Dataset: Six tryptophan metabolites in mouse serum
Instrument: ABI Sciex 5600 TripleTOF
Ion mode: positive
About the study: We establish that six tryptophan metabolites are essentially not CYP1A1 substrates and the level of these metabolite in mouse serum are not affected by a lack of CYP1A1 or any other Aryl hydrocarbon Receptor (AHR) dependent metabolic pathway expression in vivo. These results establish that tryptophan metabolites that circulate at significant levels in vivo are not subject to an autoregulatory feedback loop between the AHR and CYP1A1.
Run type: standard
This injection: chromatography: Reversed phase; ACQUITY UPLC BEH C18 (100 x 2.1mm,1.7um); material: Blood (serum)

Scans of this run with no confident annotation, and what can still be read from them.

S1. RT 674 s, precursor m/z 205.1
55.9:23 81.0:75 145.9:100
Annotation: Reads as inorganic or metal-containing ion. This scan alone may not settle the call.

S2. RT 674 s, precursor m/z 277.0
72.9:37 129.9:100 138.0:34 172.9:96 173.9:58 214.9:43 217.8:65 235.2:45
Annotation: Reads as inorganic or metal-containing ion. This scan alone may not settle the call.

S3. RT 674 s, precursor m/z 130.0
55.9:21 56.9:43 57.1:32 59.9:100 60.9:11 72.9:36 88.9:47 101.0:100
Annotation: Reads as inorganic or metal-containing ion. This scan alone may not settle the call.
